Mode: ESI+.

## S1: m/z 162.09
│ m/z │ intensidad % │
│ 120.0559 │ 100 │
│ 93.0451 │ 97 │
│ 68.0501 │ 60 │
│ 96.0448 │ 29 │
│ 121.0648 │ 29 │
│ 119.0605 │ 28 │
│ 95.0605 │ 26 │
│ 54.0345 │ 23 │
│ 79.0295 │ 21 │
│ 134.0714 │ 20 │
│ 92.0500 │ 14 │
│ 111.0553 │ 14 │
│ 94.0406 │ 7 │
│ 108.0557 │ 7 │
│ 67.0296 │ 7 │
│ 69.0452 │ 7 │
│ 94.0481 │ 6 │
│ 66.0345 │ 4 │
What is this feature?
By mass alone: 134.0714 C7H8N3+, 121.0648 C8H9O+, 120.0559 C6H6N3+, 119.0605 C7H7N2+, 108.0557 C5H6N3+, 96.0448 C5H6NO+, 95.0605 C5H7N2+, 93.0451 C5H5N2+, 92.0500 C6H6N+, 68.0501 C4H6N+, 54.0345 C3H4N+. No formula scored well. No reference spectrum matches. tR 1 s.

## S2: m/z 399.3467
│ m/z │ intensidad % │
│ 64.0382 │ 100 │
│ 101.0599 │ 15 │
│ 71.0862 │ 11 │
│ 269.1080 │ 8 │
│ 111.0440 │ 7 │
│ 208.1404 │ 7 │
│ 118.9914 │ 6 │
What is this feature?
By mass alone: 111.0440 C6H7O2+, 101.0599 C5H9O2+, 71.0862 C5H11+. No formula scored well. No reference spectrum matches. tR 36 s.

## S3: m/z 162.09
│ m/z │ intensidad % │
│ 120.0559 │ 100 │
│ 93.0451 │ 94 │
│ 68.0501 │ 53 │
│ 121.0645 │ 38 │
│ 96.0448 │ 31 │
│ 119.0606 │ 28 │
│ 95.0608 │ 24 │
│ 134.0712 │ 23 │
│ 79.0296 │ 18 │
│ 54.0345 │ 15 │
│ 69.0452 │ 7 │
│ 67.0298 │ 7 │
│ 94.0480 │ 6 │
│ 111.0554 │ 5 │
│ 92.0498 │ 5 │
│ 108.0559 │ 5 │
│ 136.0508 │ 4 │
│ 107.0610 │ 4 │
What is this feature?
By mass alone: 134.0712 C7H8N3+, 120.0559 C6H6N3+, 119.0606 C7H7N2+, 96.0448 C5H6NO+, 95.0608 C5H7N2+, 93.0451 C5H5N2+, 92.0498 C6H6N+, 68.0501 C4H6N+, 54.0345 C3H4N+. No formula scored well. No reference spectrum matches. tR 41 s.

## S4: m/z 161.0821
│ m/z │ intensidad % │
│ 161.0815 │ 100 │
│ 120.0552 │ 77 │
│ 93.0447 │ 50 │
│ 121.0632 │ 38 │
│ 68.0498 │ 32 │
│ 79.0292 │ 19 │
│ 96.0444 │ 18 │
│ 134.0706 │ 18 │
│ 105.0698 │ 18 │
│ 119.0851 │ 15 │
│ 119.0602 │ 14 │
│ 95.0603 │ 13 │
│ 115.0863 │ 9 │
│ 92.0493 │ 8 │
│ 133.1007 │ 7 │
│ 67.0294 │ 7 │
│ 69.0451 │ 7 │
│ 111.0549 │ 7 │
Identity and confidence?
By mass alone: 120.0552 C6H6N3+, 119.0851 C9H11+, 119.0602 C7H7N2+, 105.0698 C8H9+, 96.0444 C5H6NO+, 93.0447 C5H5N2+, 92.0493 C6H6N+, 79.0292 C4H3N2+, 69.0451 C3H5N2+, 67.0294 C3H3N2+. No formula scored well. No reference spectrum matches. tR 49 s.

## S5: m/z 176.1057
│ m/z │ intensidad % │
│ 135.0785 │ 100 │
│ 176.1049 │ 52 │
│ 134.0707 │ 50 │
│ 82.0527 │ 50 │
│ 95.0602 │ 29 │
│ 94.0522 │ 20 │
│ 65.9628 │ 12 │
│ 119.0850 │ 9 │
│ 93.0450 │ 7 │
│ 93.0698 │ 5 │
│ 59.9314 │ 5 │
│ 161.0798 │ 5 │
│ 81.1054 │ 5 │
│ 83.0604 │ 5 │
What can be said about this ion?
By mass alone: 119.0850 C9H11+, 93.0698 C7H9+. No formula scored well. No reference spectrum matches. tR 49 s.

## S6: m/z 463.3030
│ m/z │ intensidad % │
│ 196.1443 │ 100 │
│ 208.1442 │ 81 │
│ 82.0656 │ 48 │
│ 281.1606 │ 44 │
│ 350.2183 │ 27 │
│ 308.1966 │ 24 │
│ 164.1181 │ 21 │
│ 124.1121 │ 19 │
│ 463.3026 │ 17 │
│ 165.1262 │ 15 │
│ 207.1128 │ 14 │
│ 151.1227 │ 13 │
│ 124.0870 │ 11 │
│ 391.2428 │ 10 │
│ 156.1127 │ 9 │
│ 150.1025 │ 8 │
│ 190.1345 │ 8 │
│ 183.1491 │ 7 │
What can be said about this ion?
By mass alone: 164.1181 C9H14N3+, 151.1227 C9H15N2+, 150.1025 C8H12N3+, 124.1121 C8H14N+, 124.0870 C6H10N3+, 82.0656 C5H8N+. No formula scored well. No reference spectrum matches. tR 49 s.

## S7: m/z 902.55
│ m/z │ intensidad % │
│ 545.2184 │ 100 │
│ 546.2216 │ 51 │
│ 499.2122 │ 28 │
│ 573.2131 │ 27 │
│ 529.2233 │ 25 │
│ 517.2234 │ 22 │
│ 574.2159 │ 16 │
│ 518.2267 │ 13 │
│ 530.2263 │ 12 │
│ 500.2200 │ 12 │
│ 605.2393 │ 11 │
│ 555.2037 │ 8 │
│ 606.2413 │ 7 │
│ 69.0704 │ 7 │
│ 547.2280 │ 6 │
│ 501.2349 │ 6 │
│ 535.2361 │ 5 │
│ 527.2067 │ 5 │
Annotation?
C55H73N4O7+; most likely C55H72N4O7 as [M+H]+. No structure assigned. The selected precursor is its M+1 isotope peak. tR 50 s.

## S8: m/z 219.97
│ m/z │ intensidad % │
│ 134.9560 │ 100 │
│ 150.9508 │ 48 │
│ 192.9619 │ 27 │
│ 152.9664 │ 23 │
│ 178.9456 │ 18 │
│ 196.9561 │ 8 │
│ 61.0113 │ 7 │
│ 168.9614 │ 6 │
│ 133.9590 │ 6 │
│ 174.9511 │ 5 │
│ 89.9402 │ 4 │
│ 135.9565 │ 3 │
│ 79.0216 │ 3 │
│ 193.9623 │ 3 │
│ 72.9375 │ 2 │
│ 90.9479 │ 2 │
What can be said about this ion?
Likely inorganic or metal-containing ion. tR 50 s.

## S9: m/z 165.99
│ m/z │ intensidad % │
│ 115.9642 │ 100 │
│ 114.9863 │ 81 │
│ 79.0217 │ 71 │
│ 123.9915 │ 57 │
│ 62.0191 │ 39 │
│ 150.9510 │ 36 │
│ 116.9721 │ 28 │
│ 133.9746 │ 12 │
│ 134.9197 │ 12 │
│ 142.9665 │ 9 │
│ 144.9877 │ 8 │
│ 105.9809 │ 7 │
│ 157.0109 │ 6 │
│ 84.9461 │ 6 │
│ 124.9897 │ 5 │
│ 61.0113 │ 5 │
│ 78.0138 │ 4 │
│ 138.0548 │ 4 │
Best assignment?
Likely inorganic or metal-containing ion. tR 51 s.

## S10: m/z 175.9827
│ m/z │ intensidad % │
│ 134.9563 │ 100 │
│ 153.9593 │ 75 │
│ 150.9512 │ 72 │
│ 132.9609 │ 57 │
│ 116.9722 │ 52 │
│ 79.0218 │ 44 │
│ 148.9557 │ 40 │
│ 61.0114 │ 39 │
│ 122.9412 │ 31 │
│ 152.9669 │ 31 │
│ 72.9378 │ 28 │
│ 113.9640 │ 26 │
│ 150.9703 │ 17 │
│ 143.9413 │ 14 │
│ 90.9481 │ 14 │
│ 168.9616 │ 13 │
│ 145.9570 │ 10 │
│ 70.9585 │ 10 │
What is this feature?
Likely inorganic or metal-containing ion. tR 51 s.

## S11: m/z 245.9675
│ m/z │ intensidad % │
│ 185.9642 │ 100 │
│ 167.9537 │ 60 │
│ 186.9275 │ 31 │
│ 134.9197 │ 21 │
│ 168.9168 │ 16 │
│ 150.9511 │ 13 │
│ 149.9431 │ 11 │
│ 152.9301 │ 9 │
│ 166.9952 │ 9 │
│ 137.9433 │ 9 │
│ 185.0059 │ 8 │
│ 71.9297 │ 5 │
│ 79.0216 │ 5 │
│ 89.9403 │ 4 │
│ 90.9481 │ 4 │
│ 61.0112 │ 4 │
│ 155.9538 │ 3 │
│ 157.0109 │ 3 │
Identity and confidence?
Likely inorganic or metal-containing ion. tR 52 s.

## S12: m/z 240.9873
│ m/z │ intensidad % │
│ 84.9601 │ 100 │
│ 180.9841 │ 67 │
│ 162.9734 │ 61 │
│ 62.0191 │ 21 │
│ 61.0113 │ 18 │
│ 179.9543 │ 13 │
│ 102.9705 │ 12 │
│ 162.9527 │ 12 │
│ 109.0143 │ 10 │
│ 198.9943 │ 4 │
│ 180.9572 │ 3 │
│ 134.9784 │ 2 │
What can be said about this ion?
Likely inorganic or metal-containing ion. A better scan would help confirm this. tR 52 s.

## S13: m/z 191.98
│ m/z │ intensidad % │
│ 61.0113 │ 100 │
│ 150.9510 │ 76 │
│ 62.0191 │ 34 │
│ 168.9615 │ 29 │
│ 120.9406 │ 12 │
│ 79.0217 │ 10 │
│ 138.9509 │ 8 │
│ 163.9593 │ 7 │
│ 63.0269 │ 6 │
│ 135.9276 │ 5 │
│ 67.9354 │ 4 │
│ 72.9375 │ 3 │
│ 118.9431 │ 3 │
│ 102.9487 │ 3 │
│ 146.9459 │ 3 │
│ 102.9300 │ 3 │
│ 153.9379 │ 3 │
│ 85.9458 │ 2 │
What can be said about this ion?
Likely inorganic or metal-containing ion. tR 52 s.

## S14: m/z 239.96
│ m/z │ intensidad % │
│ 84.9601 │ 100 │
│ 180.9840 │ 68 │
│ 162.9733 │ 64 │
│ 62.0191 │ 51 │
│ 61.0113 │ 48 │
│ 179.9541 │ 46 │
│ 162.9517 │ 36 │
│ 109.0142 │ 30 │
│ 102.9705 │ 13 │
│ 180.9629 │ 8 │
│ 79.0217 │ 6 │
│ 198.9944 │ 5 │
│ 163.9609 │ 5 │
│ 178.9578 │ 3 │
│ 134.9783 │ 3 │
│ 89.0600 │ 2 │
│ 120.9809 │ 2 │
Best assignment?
Likely inorganic or metal-containing ion. tR 52 s.

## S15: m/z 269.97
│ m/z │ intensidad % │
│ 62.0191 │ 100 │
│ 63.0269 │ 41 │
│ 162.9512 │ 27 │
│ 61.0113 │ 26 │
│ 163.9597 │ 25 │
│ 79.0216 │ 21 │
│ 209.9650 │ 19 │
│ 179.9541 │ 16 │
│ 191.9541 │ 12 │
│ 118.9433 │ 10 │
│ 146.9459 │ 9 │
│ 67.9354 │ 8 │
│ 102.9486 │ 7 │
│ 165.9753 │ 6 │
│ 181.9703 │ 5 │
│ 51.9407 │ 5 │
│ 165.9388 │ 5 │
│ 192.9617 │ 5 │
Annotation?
Likely inorganic or metal-containing ion. tR 52 s.

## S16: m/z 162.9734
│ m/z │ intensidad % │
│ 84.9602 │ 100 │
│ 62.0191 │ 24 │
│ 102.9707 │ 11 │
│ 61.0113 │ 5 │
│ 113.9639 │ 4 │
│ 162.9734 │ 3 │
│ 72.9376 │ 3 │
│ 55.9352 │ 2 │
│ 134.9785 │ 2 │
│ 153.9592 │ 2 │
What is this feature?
Likely inorganic or metal-containing ion. tR 53 s.

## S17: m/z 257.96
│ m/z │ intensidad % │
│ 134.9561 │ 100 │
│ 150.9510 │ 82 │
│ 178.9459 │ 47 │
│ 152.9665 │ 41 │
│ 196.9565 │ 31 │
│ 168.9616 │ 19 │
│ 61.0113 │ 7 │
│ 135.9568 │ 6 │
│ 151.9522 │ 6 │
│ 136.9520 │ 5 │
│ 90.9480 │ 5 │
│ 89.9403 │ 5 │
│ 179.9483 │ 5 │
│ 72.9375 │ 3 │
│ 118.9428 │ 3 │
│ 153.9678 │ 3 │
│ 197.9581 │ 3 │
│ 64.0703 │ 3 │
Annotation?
Likely inorganic or metal-containing ion. tR 53 s.

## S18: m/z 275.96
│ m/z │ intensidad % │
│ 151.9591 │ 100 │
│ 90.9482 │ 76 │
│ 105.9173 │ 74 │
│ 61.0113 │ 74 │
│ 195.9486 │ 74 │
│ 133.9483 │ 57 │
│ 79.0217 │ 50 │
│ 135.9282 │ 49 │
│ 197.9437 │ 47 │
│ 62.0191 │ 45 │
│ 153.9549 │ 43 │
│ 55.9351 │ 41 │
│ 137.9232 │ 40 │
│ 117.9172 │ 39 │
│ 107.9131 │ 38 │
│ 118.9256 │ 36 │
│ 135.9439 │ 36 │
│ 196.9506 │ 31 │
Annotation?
Likely inorganic or metal-containing ion. tR 54 s.

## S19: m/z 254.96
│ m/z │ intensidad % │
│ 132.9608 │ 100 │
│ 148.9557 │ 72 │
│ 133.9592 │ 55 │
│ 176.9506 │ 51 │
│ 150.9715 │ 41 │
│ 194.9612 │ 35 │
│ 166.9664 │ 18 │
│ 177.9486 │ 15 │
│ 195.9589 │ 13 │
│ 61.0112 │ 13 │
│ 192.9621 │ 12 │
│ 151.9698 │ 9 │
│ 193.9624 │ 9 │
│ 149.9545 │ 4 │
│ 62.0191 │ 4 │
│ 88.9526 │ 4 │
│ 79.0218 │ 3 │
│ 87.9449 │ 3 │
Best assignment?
Likely metal adduct ion. tR 54 s.

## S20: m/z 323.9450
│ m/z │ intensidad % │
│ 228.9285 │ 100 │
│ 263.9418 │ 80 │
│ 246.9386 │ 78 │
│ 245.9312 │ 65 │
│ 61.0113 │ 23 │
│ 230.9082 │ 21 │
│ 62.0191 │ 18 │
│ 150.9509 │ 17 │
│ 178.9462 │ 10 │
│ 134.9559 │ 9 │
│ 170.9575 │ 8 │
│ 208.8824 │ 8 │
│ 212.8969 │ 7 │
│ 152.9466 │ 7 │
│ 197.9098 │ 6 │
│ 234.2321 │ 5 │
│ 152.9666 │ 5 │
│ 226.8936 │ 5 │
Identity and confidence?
Likely inorganic or metal-containing ion. tR 54 s.

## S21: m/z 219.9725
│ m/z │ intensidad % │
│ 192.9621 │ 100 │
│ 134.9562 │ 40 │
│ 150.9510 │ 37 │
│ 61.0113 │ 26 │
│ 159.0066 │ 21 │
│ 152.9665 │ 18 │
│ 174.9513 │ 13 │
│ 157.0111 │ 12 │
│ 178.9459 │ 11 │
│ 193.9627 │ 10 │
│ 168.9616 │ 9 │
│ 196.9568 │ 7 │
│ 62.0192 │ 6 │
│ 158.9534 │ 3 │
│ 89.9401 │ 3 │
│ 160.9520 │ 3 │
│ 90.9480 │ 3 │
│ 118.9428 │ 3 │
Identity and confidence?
Likely inorganic or metal-containing ion. tR 54 s.

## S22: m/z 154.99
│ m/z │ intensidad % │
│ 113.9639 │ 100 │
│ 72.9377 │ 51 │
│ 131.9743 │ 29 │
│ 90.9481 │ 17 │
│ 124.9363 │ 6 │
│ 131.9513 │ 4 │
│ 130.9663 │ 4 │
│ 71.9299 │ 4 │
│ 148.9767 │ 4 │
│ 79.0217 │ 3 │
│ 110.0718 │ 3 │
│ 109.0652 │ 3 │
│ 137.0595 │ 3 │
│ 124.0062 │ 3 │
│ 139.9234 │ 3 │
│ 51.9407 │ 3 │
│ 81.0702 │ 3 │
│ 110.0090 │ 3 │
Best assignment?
Likely inorganic or metal-containing ion. tR 54 s.

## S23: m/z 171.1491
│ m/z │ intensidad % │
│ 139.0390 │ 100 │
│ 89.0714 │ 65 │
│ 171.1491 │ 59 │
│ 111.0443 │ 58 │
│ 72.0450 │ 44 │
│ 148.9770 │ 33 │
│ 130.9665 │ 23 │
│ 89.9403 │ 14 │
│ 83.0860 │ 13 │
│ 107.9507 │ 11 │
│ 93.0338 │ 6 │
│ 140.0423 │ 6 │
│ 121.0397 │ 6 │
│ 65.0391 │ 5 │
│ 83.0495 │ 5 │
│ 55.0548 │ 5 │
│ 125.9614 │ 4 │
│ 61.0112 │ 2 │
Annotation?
By mass alone: 89.0714 C3H9N2O+, 83.0860 C6H11+, 83.0495 C5H7O+, 72.0450 C3H6NO+, 55.0548 C4H7+. No formula scored well. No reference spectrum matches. tR 54 s.

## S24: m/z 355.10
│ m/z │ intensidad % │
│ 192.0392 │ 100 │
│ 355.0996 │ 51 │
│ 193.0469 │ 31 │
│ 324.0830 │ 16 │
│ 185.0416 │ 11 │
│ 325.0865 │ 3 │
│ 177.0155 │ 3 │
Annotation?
No formula scored well. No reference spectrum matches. tR 55 s.

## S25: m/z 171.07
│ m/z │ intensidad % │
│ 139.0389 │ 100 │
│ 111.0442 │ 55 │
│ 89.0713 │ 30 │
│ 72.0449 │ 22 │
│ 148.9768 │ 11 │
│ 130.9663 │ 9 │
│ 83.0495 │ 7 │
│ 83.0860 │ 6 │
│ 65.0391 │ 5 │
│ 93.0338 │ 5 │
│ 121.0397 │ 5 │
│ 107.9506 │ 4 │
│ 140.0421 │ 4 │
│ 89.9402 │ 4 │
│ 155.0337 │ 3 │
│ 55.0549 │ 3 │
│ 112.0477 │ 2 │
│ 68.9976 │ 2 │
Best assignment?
By mass alone: 83.0860 C6H11+, 65.0391 C5H5+. No formula scored well. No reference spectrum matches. tR 56 s.

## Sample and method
Organism: Euphorbiaceae
Acquired on: Q-Exactive Plus
Preparation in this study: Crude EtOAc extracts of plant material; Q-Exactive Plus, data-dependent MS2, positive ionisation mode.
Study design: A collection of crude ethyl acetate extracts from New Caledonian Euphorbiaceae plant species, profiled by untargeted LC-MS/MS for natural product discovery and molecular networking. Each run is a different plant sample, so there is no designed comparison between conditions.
Setting: New Caledonia
Method: Q-Exactive Plus, ddMS2, positive mode
Material: plant crude extract
Extract: ethyl acetate
Title: New Caledonian Euphorbiaceae part1
